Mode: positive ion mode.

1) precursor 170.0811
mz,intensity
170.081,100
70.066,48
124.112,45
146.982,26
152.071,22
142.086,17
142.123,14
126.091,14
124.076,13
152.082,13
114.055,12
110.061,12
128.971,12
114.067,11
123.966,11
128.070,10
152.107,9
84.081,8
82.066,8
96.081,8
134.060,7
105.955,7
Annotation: Likely formula C8H11NO3 ([M+H]+, ion C8H12NO3+). Eluted at 0.6 min.
Peak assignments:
  70.066: C4H8N+ loss of C4H4O3
  82.066: C5H8N+ loss of C3H4O3
  84.081: C5H10N+ loss of C3H2O3
  96.081: C6H10N+ loss of C2H2O3
  110.061: C6H8NO+ loss of C2H4O2
  114.055: C5H8NO2+ loss of C3H4O
  124.076: C7H10NO+ loss of CH2O2
  126.091: C7H12NO+ loss of CO2
  128.070: C6H10NO2+ loss of C2H2O
  134.060: C8H8NO+ loss of 2 H2O
  142.086: C7H12NO2+ loss of CO
  152.071: C8H10NO2+ loss of H2O
  170.081: precursor

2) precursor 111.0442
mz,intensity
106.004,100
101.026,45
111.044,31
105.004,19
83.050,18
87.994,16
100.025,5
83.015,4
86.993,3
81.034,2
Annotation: Ion formula probably C6H7O2+. This spectrum alone may not be enough to confirm it. Some main peaks are unassigned, so the spectrum may be mixed. Eluted at 0.8 min.

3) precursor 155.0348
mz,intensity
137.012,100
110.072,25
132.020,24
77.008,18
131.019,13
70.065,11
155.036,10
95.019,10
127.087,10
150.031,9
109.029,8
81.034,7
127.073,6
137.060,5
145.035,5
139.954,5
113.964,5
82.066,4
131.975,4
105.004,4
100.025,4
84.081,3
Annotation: Fragments with one fitting formula: 109.029 C6H5O2+. Eluted at 0.8 min.

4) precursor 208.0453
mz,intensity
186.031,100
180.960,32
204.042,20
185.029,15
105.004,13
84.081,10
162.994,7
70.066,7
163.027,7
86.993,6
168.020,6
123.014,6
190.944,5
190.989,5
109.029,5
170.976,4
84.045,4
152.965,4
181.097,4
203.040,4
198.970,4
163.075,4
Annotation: Fragments with one fitting formula: 70.066 C4H8N+. Eluted at 0.8 min.

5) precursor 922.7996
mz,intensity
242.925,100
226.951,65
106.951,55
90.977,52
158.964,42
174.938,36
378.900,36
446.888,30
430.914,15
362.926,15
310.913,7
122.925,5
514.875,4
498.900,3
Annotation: Probably not a sample metabolite as such: salt cluster ion, C13H9O22F6Na11K+. Eluted at 1.1 min.

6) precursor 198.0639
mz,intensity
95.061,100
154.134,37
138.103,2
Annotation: Fragments with one fitting formula: 95.061 C5H7N2+. Eluted at 1.1 min.

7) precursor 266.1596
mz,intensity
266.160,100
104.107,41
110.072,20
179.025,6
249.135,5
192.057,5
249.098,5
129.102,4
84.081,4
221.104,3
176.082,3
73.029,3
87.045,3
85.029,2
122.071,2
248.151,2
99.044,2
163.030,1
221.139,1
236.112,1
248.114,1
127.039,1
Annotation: Likely formula C11H23NO6 ([M+H]+, ion C11H24NO6+). Eluted at 1.1 min.
Peak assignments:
  73.029: C3H5O2+ loss of C8H19NO4
  84.081: C5H10N+ loss of C6H14O6
  85.029: C4H5O2+ loss of C7H19NO4
  87.045: C4H7O2+ loss of C7H17NO4
  99.044: C5H7O2+ loss of C6H17NO4
  104.107: C5H14NO+ loss of C6H10O5
  248.151: C11H22NO5+ loss of H2O
  249.135: C11H21O6+ loss of NH3
  266.160: precursor
Ranked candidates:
  5-aminopentyl beta-mannopyranoside, NCCCCCOC1OC(CO)C(O)C(O)C1O as [M+H]+ (0.14)
  CC(CCCN)OC1OC(CO)C(O)C(O)C1O as [M+H]+ (0.11)
  2-(hydroxymethyl)-6-(pentan-3-ylamino)oxyoxane-3,4,5-triol, CCC(CC)NOC1OC(CO)C(O)C(O)C1O as [M+H]+ (0.07)
  C[N+](C)(C)CCOC1OC(CO)C(O)C(O)C1O as [M]+ (0.05)
  none of these (0.63)

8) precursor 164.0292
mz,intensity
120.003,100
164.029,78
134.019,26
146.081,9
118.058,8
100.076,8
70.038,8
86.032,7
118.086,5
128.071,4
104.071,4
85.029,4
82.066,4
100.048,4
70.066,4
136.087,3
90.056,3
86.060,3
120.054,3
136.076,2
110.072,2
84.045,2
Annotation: Precursor loses CH2O to 134.019. Eluted at 1.2 min.

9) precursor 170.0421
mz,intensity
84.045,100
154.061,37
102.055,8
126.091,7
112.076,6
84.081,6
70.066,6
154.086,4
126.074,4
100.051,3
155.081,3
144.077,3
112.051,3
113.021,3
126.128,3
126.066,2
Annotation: [M+Na]+ of C5H9NO4, probably glutamic acid, NC(CCC(=O)O)C(=O)O. This ion alone may not settle the call. Eluted at 1.2 min.
Peak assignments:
  84.045: C4H6NO+ loss of CH3NaO3
  102.055: C4H8NO2+ loss of CHNaO2

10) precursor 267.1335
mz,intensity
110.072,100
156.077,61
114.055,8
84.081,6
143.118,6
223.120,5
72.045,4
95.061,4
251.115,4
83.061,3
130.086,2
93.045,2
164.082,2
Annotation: Fragments with one fitting formula: 143.118 C7H15N2O+, 114.055 C5H8NO2+, 110.072 C5H8N3+, 84.081 C5H10N+. Possible markers: 110.072 (histidine immonium). Eluted at 1.3 min.

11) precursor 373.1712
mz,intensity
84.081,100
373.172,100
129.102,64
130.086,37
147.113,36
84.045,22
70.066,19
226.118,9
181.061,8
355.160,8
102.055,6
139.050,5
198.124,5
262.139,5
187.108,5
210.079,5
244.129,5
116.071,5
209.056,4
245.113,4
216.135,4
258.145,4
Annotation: [M+H-H2O]+ of C15H26N4O8; a weak lead is Glu-Asp-Lys, NCCCCC(NC(=O)C(CC(=O)O)NC(=O)C(N)CCC(=O)O)C(=O)O or something close to it. Eluted at 1.3 min.
Peak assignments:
  70.066: C4H8N+
  84.045: C4H6NO+
  84.081: C5H10N+
  102.055: C4H8NO2+
  116.071: C5H10NO2+
  129.102: C6H13N2O+
  130.086: C6H12NO2+
  139.050: C6H7N2O2+
  147.113: C6H15N2O2+
  181.061: C8H9N2O3+ loss of C7H16N2O4
  187.108: C8H15N2O3+ loss of C7H10N2O4
  198.124: C9H16N3O2+ loss of C6H9NO5
  209.056: C9H9N2O4+ loss of C6H16N2O3
  216.135: C9H18N3O3+ loss of C6H7NO4
  226.118: C10H16N3O3+ loss of C5H9NO4
  258.145: C11H20N3O4+ loss of C4H5NO3
  262.139: C10H20N3O5+ loss of C5H5NO2
  373.172: precursor
Ranked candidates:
  Glu-Asp-Lys, NCCCCC(NC(=O)C(CC(=O)O)NC(=O)C(N)CCC(=O)O)C(=O)O as [M+H-H2O]+ (0.09)
  PyroGlu-Asp-Lys, NCCCCC(NC(=O)C(CC(=O)O)NC(=O)C1CCC(=O)N1)C(=O)O as [M+H]+ (0.07)
  none of these (0.84)

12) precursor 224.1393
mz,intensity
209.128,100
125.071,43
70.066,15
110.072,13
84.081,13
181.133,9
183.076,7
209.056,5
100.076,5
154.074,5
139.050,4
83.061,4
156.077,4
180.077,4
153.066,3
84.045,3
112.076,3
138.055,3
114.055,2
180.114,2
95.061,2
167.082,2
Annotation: Ion formula probably C11H18N3O2+. Eluted at 1.3 min.

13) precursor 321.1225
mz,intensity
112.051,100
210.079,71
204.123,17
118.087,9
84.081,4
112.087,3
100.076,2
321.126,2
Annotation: Tentative formulas, best first: C11H21N4O5S+, score 0.65; C14H18ClN6O+, score 0.15. Top candidate: [M+H]+ of C11H20N4O5S. If C11H21N4O5S+: fragments: 210.079 C7H16NO4S+, 204.123 C9H18NO4+, 118.087 C5H12NO2+, 112.051 C4H6N3O+, 84.081 C5H10N+. Eluted at 1.3 min.

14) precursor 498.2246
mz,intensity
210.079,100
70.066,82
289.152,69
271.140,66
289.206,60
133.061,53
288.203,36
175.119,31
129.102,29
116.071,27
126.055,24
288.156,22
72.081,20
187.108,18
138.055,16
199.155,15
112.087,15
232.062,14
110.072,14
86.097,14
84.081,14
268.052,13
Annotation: Fragments with one fitting formula: 138.055 C7H8NO2+, 129.102 C6H13N2O+, 126.055 C6H8NO2+, 116.071 C5H10NO2+, 112.087 C5H10N3+, 110.072 C5H8N3+, 86.097 C5H12N+, 84.081 C5H10N+. Eluted at 1.3 min.

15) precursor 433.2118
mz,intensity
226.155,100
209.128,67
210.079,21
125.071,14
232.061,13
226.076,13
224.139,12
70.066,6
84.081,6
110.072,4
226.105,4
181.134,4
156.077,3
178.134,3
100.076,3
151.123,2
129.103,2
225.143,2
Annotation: Likely formula C18H32N4O6S ([M+H]+, ion C18H33N4O6S+). Eluted at 1.3 min.
Peak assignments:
  70.066: C4H8N+
  84.081: C5H10N+
  110.072: C5H8N3+
  125.071: C6H9N2O+
  209.128: C11H17N2O2+
  210.079: C7H16NO4S+
  224.139: C11H18N3O2+
  226.076: C7H16NO5S+
  226.155: C11H20N3O2+
  232.061: C12H10NO4+
Ranked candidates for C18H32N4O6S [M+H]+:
  CC(=O)NCCCCC(N)C(=O)NC(CCS(C)=O)C(=O)N1CCCC1C(=O)O (in silico) (0.21)
  none of these (0.79)

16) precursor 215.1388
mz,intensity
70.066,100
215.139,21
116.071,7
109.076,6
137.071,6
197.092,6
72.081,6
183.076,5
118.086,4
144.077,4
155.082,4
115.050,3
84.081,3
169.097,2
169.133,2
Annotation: [M+H]+ of C10H18N2O3; a weak lead is H-Pro-Val-OH, CC(C)C(NC(=O)C1CCCN1)C(=O)O or something close to it. Likely class: Carboxylic acids and derivatives. Eluted at 1.4 min.
Peak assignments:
  70.066: C4H8N+ loss of C6H11NO3
  72.081: C4H10N+ loss of C6H9NO3
  109.076: C6H9N2+ loss of C4H10O3
  116.071: C5H10NO2+ loss of C5H9NO
  118.086: C5H12NO2+ loss of C5H7NO
  137.071: C7H9N2O+ loss of C3H10O2
  215.139: precursor
Ranked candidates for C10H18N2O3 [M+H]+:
  H-Pro-Val-OH, CC(C)C(NC(=O)C1CCCN1)C(=O)O (0.50)
  none of these (0.50)

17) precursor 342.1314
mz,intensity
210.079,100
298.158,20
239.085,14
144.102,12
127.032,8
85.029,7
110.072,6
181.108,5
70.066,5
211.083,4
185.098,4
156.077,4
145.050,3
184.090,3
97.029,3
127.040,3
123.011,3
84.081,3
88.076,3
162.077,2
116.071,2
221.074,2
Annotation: Fragments with one fitting formula: 144.102 C7H14NO2+, 110.072 C5H8N3+, 85.029 C4H5O2+. Eluted at 1.4 min.

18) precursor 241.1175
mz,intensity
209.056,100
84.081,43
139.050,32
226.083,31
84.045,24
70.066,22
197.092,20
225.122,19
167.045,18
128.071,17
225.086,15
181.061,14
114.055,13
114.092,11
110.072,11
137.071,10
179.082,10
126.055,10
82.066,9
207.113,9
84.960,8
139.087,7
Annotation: Fragments with one fitting formula: 167.045 C7H7N2O3+, 139.087 C7H11N2O+, 139.050 C6H7N2O2+, 137.071 C7H9N2O+, 128.071 C6H10NO2+, 126.055 C6H8NO2+, 114.092 C6H12NO+, 114.055 C5H8NO2+, 110.072 C5H8N3+, 84.081 C5H10N+, 84.045 C4H6NO+, 82.066 C5H8N+. Possible markers: 84.081 (lysine or pipecolate immonium), 84.045 (glutamate or glutamine fragment). Eluted at 1.5 min.

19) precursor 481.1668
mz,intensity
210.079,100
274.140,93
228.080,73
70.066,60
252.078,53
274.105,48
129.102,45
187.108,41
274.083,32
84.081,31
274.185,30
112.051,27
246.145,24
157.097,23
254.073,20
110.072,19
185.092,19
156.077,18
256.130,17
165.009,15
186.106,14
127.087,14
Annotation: Fragments with one fitting formula: 157.097 C7H13N2O2+, 156.077 C6H10N3O2+, 129.102 C6H13N2O+, 127.087 C6H11N2O+, 112.051 C4H6N3O+, 110.072 C5H8N3+, 84.081 C5H10N+. Possible markers: 110.072 (histidine immonium), 84.081 (lysine or pipecolate immonium). Eluted at 1.5 min.

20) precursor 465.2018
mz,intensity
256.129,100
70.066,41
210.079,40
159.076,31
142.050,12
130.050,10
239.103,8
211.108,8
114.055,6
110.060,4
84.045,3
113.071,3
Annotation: Fragments with one fitting formula: 159.076 C6H11N2O3+, 142.050 C6H8NO3+, 130.050 C5H8NO3+, 114.055 C5H8NO2+. Eluted at 1.5 min.

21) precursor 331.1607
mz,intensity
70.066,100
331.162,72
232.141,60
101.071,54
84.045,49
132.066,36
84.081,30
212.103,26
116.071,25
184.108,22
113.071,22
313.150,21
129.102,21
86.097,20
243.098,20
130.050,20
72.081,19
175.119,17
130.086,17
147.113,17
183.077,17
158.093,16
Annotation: Ion formula probably C13H23N4O6+. Eluted at 1.5 min.
Peak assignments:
  70.066: C4H8N+
  72.081: C4H10N+
  84.045: C4H6NO+
  84.081: C5H10N+
  86.097: C5H12N+
  101.071: C4H9N2O+
  113.071: C5H9N2O+
  116.071: C5H10NO2+
  129.102: C6H13N2O+
  130.050: C5H8NO3+
  130.086: C6H12NO2+
  132.066: C5H10NO3+ loss of C8H13N3O3
  147.113: C6H15N2O2+ loss of C7H8N2O4
  158.093: C6H12N3O2+ loss of C7H11NO4
  175.119: C6H15N4O2+ loss of C7H8O4
  183.077: C8H11N2O3+ loss of C5H12N2O3
  184.108: C8H14N3O2+ loss of C5H9NO4
  212.103: C9H14N3O3+ loss of C4H9NO3
  243.098: C10H15N2O5+ loss of C3H8N2O
  331.162: precursor

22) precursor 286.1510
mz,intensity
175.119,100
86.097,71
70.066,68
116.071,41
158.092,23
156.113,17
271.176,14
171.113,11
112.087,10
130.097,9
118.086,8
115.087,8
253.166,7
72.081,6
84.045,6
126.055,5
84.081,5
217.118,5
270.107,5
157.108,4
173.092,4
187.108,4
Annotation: Likely formula C11H19N5O4 ([M+H]+, ion C11H20N5O4+). Eluted at 1.5 min.
Peak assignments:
  70.066: C4H8N+
  72.081: C4H10N+
  84.045: C4H6NO+
  84.081: C5H10N+
  86.097: C5H12N+
  112.087: C5H10N3+ loss of C6H10N2O4
  115.087: C5H11N2O+ loss of C6H9N3O3
  116.071: C5H10NO2+ loss of C6H10N4O2
  118.086: C5H12NO2+ loss of C6H8N4O2
  126.055: C6H8NO2+ loss of C5H12N4O2
  130.097: C5H12N3O+ loss of C6H8N2O3
  156.113: C7H14N3O+ loss of C4H6N2O3
  157.108: C6H13N4O+ loss of C5H7NO3
  158.092: C6H12N3O2+ loss of C5H8N2O2
  171.113: C8H15N2O2+ loss of C3H5N3O2
  175.119: C6H15N4O2+ loss of C5H5NO2
  217.118: C9H17N2O4+ loss of C2H3N3

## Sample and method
Source given for the study: Streptomyces
Mass spectrometer: Q Exactive
Extract: methanol
Medium: SY
Genotype: wild type
Title: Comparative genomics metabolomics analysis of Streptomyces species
